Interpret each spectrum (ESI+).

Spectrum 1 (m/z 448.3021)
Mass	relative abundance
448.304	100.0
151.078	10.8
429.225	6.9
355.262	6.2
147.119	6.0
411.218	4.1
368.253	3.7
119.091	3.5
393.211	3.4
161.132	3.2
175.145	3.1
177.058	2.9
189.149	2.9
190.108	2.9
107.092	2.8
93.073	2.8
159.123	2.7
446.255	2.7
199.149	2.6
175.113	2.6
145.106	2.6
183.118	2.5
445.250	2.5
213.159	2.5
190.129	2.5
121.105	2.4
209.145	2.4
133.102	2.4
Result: Tentative composition C26H42NO5+. RT = 297 s

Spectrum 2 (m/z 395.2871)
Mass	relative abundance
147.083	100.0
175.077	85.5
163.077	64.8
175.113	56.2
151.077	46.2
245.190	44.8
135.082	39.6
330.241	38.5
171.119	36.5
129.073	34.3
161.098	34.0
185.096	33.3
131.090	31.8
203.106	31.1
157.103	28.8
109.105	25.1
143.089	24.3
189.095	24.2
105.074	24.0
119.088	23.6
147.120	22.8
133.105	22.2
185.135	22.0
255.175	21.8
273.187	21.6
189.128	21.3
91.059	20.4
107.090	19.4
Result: By mass alone: 135.082 C9H11O+. No formula scored well. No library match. RT = 301 s

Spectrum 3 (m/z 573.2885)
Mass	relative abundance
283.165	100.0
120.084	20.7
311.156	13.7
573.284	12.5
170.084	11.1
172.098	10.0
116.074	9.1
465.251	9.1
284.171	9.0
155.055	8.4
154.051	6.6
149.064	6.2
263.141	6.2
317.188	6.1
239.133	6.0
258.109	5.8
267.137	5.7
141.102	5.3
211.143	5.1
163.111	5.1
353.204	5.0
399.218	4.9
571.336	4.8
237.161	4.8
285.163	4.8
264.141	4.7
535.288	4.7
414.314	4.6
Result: Tentative composition C29H41N4O8+. A better scan would help confirm this. RT = 307 s.
Assigned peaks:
- 141.102 = C7H13N2O+
- 155.055 = C4H11O6+
- 170.084 = C11H10N2+•
- 172.098 = C8H14NO3+
- 237.161 = C13H21N2O2+
- 258.109 = C10H16N3O5+
- 263.141 = C14H19N2O3+
- 283.165 = C14H23N2O4+
- 285.163 = C22H21+
- 353.204 = C13H29N4O7+
- 399.218 = C24H31O5+ (C5H10N4O3 lost)

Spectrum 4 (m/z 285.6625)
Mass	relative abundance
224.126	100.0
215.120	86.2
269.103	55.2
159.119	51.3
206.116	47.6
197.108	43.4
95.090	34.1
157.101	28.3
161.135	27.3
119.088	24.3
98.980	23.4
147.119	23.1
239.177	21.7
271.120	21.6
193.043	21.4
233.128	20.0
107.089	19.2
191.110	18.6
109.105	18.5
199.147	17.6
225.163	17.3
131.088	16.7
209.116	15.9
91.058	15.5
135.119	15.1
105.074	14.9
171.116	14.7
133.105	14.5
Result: No formula scored well. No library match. RT = 309 s

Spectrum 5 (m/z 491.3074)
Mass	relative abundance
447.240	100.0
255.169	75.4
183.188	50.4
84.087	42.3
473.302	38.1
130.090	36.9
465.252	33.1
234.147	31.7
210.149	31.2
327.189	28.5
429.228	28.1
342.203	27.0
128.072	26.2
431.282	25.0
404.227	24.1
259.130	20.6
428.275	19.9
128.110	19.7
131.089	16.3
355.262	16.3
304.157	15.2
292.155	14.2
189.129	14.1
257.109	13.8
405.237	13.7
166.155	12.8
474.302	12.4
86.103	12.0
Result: Tentative composition C27H43N2O6+. A better scan would help confirm this. RT = 308 s

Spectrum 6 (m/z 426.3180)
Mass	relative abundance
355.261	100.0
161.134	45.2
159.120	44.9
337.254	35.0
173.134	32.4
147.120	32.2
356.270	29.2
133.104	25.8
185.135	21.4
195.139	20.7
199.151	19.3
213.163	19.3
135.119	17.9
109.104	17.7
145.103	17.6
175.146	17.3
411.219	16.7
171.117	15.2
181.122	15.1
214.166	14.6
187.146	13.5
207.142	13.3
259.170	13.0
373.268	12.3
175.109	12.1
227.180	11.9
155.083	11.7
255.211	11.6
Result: Ion formula C24H44NO5+; adduct and structure open. A better scan would help confirm this. Much of the strong signal is not assigned to this ion. RT = 303 s

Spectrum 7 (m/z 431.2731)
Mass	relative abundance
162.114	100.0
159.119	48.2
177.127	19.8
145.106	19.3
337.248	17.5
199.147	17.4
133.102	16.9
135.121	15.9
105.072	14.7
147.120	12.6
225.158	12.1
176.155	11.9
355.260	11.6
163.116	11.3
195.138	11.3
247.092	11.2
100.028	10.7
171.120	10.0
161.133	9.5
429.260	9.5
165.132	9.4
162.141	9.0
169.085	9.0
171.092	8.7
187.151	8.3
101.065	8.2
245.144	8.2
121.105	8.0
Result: Tentative composition C24H40NaO5+. Much of the strong signal is not assigned to this ion. RT = 296 s

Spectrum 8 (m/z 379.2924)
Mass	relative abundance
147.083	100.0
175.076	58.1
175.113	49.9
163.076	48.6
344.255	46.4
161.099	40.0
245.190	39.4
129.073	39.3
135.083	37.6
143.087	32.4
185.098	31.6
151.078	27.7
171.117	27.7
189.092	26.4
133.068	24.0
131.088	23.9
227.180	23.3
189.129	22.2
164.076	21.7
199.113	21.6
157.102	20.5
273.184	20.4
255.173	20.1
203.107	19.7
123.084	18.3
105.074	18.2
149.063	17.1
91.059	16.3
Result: By mass alone: 171.117 C13H15+, 157.102 C12H13+. No formula scored well. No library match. RT = 305 s

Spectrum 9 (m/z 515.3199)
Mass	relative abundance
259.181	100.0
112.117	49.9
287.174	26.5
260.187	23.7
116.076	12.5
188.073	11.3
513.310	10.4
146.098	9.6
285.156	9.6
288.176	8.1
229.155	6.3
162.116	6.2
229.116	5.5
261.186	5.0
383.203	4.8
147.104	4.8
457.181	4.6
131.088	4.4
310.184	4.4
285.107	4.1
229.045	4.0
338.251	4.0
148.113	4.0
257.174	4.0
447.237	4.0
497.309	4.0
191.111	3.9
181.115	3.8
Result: C28H43N4O5+; most likely C28H42N4O5 as [M+H]+. No structure assigned. Likely class: Carboxylic acids and derivatives. RT = 306 s.
Assigned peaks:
- 146.098 = C10H12N+
- 229.155 = C11H21N2O3+
- 259.181 = C16H23N2O+
- 285.156 = C12H21N4O4+

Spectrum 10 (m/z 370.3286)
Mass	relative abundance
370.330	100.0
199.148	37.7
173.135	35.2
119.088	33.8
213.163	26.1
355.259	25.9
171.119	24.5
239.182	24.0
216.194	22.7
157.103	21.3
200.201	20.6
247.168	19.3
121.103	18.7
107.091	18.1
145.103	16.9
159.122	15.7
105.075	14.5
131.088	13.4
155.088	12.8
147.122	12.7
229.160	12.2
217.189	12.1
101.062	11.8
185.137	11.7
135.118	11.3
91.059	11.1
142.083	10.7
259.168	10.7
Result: Tentative composition C22H44NO3+. Much of the strong signal is not assigned to this ion. RT = 295 s

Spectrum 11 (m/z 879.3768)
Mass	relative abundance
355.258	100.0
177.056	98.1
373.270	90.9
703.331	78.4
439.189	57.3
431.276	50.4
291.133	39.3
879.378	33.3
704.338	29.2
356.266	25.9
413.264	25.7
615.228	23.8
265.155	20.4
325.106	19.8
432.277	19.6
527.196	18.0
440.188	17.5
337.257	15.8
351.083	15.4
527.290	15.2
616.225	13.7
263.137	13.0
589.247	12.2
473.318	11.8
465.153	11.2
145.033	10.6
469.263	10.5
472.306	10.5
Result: C48H55N4O12+; most likely C48H54N4O12 as [M+H]+. No structure assigned. A better scan would help confirm this. RT = 298 s.
Assigned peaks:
- 177.056 = C10H9O3+
- 263.137 = C9H19N4O5+
- 265.155 = C14H21N2O3+
- 291.133 = C15H19N2O4+
- 373.270 = C19H37N2O5+
- 879.378 = C48H55N4O12+ precursor

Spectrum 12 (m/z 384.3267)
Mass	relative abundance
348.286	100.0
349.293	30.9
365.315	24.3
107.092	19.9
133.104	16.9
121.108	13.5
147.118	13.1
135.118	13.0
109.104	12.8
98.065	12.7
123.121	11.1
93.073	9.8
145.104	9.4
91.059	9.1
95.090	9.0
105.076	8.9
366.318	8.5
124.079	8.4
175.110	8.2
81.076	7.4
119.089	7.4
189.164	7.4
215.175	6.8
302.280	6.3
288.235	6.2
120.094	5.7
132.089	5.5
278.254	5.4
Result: Neutral losses: H2O + NH3 to 349.293. By mass alone: 135.118 C10H15+. Tentative formulas, best first: C23H46NOS+ (score 0.27, explains 45%). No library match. RT = 308 s

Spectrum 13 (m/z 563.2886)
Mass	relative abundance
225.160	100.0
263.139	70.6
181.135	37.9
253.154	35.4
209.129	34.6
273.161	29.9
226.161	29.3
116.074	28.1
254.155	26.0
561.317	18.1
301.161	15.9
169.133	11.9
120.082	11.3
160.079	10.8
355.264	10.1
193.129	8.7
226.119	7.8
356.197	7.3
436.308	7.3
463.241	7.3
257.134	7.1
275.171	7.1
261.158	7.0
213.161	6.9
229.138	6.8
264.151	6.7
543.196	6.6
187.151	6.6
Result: Tentative composition C28H43N4O6S+. RT = 295 s.
Assigned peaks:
- 120.082 = C8H10N+
- 160.079 = C7H14NOS+
- 169.133 = C9H17N2O+
- 181.135 = C10H17N2O+
- 187.151 = C11H23S+
- 193.129 = C6H17N4O3+
- 209.129 = C11H17N2O2+
- 213.161 = C11H21N2O2+
- 225.160 = C12H21N2O2+
- 226.119 = C10H16N3O3+
- 229.138 = C11H21N2OS+
- 253.154 = C13H21N2O3+
- 263.139 = C14H19N2O3+
- 264.151 = C17H18N3+
- 273.161 = C16H21N2O2+
- 275.171 = C11H23N4O4+
- 355.264 = C24H35O2+
- 356.197 = C20H26N3O3+
- 436.308 = C25H42NO5+ (C3HN3OS lost)
- 463.241 = C23H35N4O4S+ (C5H8O2 lost)

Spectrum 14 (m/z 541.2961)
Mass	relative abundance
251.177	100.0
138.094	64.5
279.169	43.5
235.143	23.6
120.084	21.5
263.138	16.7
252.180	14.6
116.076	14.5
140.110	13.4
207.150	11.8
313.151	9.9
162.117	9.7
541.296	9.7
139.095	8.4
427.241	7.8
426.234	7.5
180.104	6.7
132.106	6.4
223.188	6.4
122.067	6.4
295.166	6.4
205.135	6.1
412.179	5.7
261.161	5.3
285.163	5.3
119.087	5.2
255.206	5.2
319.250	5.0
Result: Tentative composition C29H41N4O6+. A better scan would help confirm this. RT = 308 s.
Assigned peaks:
- 119.087 = C9H11+
- 205.135 = C12H17N2O+
- 207.150 = C12H19N2O+
- 235.143 = C13H19N2O2+
- 251.177 = C14H23N2O2+
- 255.206 = C14H27N2O2+
- 261.161 = C15H21N2O2+
- 263.138 = C14H19N2O3+
- 279.169 = C15H23N2O3+
- 285.163 = C22H21+
- 295.166 = C15H23N2O4+
- 313.151 = C13H21N4O5+
- 427.241 = C28H31N2O2+ (CH10N2O4 lost)

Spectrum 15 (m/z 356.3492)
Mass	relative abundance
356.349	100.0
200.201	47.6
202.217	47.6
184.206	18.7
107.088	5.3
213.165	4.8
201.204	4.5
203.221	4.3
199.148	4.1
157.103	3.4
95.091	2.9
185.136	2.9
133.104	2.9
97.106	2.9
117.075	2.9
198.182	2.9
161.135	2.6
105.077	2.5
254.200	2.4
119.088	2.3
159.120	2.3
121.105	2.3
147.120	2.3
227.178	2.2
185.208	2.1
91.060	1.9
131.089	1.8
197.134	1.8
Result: Tentative formulas, best first: C22H46NO2+ (score 0.18, explains 37%). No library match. RT = 291 s

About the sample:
Organism: Mus musculus
Instrument: maXis 4G
Preparation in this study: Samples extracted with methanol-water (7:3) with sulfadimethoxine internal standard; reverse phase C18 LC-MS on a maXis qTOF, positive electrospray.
Extract: methanol-water (7:3)
Treatment: phenylalanocholic, leucocholic and tyrosocholic acid gavage
Time: time point 2
Material: feces
Data set: Bile acids gavage experiment
